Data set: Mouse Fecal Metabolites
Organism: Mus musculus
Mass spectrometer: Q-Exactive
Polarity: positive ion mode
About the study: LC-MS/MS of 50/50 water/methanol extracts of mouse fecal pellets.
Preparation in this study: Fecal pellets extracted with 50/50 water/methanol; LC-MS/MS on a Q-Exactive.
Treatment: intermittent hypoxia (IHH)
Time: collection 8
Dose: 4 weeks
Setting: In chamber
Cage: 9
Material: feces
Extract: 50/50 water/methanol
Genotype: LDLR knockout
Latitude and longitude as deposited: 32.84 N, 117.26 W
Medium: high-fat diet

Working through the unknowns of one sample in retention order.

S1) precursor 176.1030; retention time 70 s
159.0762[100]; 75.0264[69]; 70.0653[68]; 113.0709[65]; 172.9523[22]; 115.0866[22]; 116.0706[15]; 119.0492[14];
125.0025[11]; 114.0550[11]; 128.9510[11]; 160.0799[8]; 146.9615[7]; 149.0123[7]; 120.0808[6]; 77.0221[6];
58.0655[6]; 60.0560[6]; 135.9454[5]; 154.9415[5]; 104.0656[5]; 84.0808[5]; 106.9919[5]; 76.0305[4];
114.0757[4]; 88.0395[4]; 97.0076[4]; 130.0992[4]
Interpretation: [M+H]+ of C6H13N3O3, probably Citrulline, NC(=O)NCCCC(N)C(=O)O. Likely class: Carboxylic acids and derivatives.
Possible structures for C6H13N3O3 [M+H]+ (probability): 0.89 Citrulline, NC(=O)NCCCC(N)C(=O)O; 0.11 something else
Annotated peaks: 58.0655 = C3H8N+; 70.0653 = C4H8N+; 84.0808 = C5H10N+ loss of CH4N2O3; 113.0709 = C5H9N2O+ loss of CH5NO2; 114.0550 = C5H8NO2+ loss of CH6N2O; 115.0866 = C5H11N2O+ loss of CH3NO2; 116.0706 = C5H10NO2+ (piece *CCCC(N)C(=O)O); 159.0762 = C6H11N2O3+ loss of NH3

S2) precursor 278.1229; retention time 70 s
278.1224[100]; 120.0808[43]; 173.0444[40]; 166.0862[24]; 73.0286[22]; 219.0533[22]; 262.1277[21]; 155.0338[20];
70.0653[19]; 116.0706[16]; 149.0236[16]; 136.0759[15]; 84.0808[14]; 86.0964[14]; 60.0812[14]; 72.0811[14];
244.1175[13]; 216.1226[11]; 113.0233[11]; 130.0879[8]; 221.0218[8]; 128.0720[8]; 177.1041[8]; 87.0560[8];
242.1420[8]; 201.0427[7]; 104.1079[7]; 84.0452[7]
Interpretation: Best ion formula, uncertain: C11H20NO7+.
Possible structures for C11H20NO7 [M]+ (probability): 0.15 C[N+](C)(C)CCOC(=O)CC(O)(CC(=O)O)C(=O)O; 0.15 C[N+](C)(C)CCOC(=O)C(O)C(CC(=O)O)C(=O)O; 0.14 C[N+](C)(C)CCOC(=O)CC(C(=O)O)C(O)C(=O)O; 0.04 C[N+](C)(C)CCOC(=O)C(O)(CC(=O)O)CC(=O)O; 0.52 something else
Annotated peaks: 60.0812 = C3H10N+; 70.0653 = C4H8N+; 72.0811 = C4H10N+; 73.0286 = C3H5O2+; 84.0452 = C4H6NO+; 84.0808 = C5H10N+; 86.0964 = C5H12N+; 104.1079 = C5H14NO+; 113.0233 = C5H5O3+; 116.0706 = C5H10NO2+; 120.0808 = C8H10N+; 136.0759 = C8H10NO+; 149.0236 = C8H5O3+; 166.0862 = C9H12NO2+; 173.0444 = C7H9O5+; 216.1226 = C10H18NO4+ loss of CH2O3; 278.1224 = C11H20NO7+ precursor

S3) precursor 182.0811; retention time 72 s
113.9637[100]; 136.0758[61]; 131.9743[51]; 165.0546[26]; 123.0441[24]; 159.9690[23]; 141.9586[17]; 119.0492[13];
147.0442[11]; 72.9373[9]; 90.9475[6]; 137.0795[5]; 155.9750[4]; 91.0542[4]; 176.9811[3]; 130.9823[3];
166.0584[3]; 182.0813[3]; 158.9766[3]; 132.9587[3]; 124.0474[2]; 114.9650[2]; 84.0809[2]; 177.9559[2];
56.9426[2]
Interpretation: Ion formula C9H12NO3+; adduct and structure open. Much of the strong signal is not assigned to this ion.

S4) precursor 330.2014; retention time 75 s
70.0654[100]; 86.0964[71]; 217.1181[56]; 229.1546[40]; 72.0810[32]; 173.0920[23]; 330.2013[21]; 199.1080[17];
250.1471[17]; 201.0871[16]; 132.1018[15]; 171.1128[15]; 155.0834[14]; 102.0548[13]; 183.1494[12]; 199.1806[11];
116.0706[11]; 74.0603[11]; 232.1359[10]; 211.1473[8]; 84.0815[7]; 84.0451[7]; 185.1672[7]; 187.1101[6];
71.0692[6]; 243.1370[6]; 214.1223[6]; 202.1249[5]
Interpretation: C15H28N3O5+; most likely C15H27N3O5 as [M+H]+. No structure assigned.
Annotated peaks: 70.0654 = C4H8N+; 72.0810 = C4H10N+; 74.0603 = C3H8NO+; 84.0451 = C4H6NO+; 84.0815 = C5H10N+; 86.0964 = C5H12N+; 102.0548 = C4H8NO2+; 116.0706 = C5H10NO2+; 132.1018 = C6H14NO2+; 171.1128 = C8H15N2O2+; 173.0920 = C7H13N2O3+; 183.1494 = C10H19N2O+; 199.1080 = C9H15N2O3+; 199.1806 = C11H23N2O+; 201.0871 = C8H13N2O4+; 214.1223 = C14H16NO+; 217.1181 = C9H17N2O4+; 229.1546 = C11H21N2O3+; 330.2013 = C15H28N3O5+ precursor

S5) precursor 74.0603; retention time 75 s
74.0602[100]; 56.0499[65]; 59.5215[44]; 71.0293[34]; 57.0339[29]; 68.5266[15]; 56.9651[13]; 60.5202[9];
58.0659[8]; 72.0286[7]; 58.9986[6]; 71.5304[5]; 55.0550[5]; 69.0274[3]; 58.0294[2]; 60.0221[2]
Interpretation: C3H8NO+; most likely C3H7NO as [M+H]+. No structure assigned.

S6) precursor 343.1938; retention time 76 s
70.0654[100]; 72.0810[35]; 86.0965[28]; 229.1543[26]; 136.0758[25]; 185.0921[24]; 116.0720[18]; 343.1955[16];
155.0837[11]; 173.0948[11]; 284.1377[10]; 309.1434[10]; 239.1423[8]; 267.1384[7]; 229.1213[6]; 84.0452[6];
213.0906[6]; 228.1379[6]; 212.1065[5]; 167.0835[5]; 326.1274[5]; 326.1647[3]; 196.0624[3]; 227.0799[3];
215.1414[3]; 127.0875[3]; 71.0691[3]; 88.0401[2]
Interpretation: Fragments with one fitting formula: 86.0965 C5H12N+, 84.0452 C4H6NO+, 72.0810 C4H10N+, 70.0654 C4H8N+. Often a marker: 86.0965 (leucine or isoleucine immonium), 70.0654 (proline immonium); isomers are possible.

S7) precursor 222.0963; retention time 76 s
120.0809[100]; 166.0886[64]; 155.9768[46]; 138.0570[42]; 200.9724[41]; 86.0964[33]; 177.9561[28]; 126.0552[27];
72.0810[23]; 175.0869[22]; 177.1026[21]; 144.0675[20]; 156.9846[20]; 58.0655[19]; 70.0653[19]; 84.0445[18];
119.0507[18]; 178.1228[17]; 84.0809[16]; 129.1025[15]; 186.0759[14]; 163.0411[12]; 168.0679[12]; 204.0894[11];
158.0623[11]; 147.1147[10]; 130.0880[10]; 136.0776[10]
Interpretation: Neutral losses: 2 H2O to 186.0759. Fragments with one fitting formula: 120.0809 C8H10N+, 86.0964 C5H12N+, 84.0809 C5H10N+, 84.0445 C4H6NO+, 72.0810 C4H10N+, 70.0653 C4H8N+, 58.0655 C3H8N+. Often a marker: 120.0809 (phenylalanine immonium), 86.0964 (leucine or isoleucine immonium), 84.0809 (lysine or pipecolate immonium); isomers are possible.

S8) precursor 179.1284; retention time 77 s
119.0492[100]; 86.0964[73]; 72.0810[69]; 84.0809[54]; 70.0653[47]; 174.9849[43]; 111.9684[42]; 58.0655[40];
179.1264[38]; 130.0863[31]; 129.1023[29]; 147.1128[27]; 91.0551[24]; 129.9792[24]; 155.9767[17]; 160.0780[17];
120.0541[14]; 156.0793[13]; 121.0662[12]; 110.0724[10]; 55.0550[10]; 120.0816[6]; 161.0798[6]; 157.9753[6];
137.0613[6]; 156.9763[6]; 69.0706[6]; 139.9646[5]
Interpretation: Fragments with one fitting formula: 120.0816 C8H10N+, 86.0964 C5H12N+, 84.0809 C5H10N+, 72.0810 C4H10N+, 70.0653 C4H8N+, 58.0655 C3H8N+. Often a marker: 86.0964 (leucine or isoleucine immonium), 84.0809 (lysine or pipecolate immonium), 70.0653 (proline immonium); isomers are possible.

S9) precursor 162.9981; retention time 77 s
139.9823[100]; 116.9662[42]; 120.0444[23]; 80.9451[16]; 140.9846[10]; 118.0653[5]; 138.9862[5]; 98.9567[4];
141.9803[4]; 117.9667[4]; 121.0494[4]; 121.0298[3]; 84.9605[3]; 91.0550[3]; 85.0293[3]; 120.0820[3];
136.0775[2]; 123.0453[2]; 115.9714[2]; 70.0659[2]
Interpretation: Likely inorganic or metal-containing ion.

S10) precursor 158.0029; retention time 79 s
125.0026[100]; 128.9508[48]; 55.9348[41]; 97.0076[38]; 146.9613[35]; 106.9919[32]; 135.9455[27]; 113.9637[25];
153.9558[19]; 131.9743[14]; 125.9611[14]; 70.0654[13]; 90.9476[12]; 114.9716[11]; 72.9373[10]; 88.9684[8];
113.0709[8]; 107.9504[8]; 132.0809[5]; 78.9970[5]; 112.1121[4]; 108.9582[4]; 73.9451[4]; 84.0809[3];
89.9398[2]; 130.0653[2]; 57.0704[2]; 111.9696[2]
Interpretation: Likely inorganic or metal-containing ion. This scan alone may not settle the call.

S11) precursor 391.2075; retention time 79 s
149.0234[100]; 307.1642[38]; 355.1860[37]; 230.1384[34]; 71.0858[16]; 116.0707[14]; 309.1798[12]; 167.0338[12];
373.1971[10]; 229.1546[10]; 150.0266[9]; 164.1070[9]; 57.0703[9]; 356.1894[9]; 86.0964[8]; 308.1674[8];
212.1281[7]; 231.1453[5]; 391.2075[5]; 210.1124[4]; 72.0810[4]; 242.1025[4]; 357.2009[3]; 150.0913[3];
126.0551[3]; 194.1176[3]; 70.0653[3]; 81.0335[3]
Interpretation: C17H31N2O8+; most likely C17H30N2O8 as [M+H]+. No structure assigned. Likely class: Carboxylic acids and derivatives. This scan alone may not settle the call.
Annotated peaks: 57.0703 = C4H9+; 71.0858 = C5H11+; 86.0964 = C5H12N+; 116.0707 = C5H10NO2+; 149.0234 = C8H5O3+; 164.1070 = C10H14NO+; 167.0338 = C8H7O4+; 212.1281 = C11H18NO3+; 229.1546 = C11H21N2O3+; 230.1384 = C11H20NO4+; 307.1642 = C16H23N2O4+ loss of CH8O4; 309.1798 = C16H25N2O4+ loss of CH6O4; 355.1860 = C17H27N2O6+ loss of 2 H2O; 373.1971 = C17H29N2O7+ loss of H2O; 391.2075 = C17H31N2O8+ precursor

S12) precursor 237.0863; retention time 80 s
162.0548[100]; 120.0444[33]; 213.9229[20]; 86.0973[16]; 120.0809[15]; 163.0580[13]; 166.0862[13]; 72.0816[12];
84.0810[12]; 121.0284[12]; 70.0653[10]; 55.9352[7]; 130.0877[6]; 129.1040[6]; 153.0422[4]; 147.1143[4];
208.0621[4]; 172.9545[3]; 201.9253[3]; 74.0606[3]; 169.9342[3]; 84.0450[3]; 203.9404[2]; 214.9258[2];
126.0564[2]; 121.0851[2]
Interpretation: [M+H]+ of C11H12N2O4, probably 2-[(4-acetamidobenzoyl)amino]acetic acid, CC(=O)Nc1ccc(C(=O)NCC(=O)O)cc1. Likely class: Benzene and substituted derivatives.
Possible structures for C11H12N2O4 [M+H]+ (probability): 0.72 2-[(4-acetamidobenzoyl)amino]acetic acid, CC(=O)Nc1ccc(C(=O)NCC(=O)O)cc1; 0.28 something else
Annotated peaks: 70.0653 = C4H8N+; 84.0810 = C5H10N+; 120.0444 = C7H6NO+; 120.0809 = C8H10N+; 121.0284 = C7H5O2+; 162.0548 = C9H8NO2+ (piece *C(=O)c1ccc(NC(C)=O)cc1); 166.0862 = C9H12NO2+ loss of C2HNO2

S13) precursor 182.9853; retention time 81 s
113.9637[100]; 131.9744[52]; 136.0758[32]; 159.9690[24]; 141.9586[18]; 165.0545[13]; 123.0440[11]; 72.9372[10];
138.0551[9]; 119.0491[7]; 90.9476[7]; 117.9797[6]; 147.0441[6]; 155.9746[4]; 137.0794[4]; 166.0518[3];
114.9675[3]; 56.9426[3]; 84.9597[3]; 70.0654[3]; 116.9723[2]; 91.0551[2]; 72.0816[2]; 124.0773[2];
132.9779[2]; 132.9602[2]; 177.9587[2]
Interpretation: Probably not a sample metabolite as such: iron adduct ion, FeC5H7N2O2+.

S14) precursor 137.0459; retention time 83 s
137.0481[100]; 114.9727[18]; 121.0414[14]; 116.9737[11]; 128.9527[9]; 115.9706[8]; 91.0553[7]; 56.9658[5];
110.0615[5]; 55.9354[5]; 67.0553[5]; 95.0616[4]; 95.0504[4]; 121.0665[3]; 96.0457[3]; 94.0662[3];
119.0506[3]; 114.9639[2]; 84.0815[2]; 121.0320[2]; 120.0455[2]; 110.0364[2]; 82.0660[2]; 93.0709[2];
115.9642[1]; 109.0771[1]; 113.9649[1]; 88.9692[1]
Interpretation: Fragments with one fitting formula: 82.0660 C5H8N+, 67.0553 C5H7+.

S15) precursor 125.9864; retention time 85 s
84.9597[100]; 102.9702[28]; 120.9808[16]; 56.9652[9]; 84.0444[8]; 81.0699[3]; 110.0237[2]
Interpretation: Probably not a sample metabolite as such: calcium adduct ion, CaC3H4NO2+.

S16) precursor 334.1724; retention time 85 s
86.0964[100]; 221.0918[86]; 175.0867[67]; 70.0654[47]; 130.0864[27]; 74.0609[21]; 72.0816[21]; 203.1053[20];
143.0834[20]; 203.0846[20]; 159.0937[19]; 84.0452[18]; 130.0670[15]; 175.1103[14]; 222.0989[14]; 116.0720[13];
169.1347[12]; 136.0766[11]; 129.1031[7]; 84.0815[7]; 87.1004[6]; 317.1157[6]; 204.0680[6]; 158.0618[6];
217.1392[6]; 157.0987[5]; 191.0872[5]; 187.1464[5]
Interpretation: Formula candidates: C12H24N5O6+, score 0.14. Fragments with one fitting formula: 169.1347 C9H17N2O+, 136.0766 C8H10NO+, 129.1031 C6H13N2O+, 86.0964 C5H12N+, 84.0815 C5H10N+, 84.0452 C4H6NO+, 74.0609 C3H8NO+, 72.0816 C4H10N+, 70.0654 C4H8N+. Often a marker: 86.0964 (leucine or isoleucine immonium), 84.0452 (glutamate or glutamine fragment), 70.0654 (proline immonium); isomers are possible.

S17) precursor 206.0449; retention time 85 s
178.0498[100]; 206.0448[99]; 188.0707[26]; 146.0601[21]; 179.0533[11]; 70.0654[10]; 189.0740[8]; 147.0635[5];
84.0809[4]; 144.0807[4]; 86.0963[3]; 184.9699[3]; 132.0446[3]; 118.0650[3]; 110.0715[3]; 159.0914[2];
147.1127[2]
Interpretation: [M+H]+ of C10H7NO4, probably xanthurenic acid, O=C(O)c1cc(O)c2cccc(O)c2n1.
Possible structures for C10H7NO4 [M+H]+ (probability): 0.75 xanthurenic acid, O=C(O)c1cc(O)c2cccc(O)c2n1; 0.25 something else
Annotated peaks: 178.0498 = C9H8NO3+ loss of CO; 206.0448 = C10H8NO4+ precursor

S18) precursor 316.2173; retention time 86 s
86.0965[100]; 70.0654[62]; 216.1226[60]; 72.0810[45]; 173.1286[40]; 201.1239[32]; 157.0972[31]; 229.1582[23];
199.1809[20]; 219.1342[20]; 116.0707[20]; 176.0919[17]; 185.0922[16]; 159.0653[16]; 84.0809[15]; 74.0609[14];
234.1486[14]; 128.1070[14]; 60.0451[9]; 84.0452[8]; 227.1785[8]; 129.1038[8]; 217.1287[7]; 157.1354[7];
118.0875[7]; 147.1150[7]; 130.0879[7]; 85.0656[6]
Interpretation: Fragments with one fitting formula: 116.0707 C5H10NO2+, 86.0965 C5H12N+, 85.0656 C5H9O+, 84.0809 C5H10N+, 84.0452 C4H6NO+, 74.0609 C3H8NO+, 72.0810 C4H10N+, 70.0654 C4H8N+, 60.0451 C2H6NO+. Often a marker: 86.0965 (leucine or isoleucine immonium), 70.0654 (proline immonium); isomers are possible.

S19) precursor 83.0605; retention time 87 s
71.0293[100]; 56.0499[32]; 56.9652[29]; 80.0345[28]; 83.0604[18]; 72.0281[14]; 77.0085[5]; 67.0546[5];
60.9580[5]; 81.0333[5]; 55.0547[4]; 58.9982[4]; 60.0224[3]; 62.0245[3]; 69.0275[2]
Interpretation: Best ion formula, uncertain: C4H7N2+. This spectrum alone may not be enough to confirm it. Much of the strong signal is not assigned to this ion.
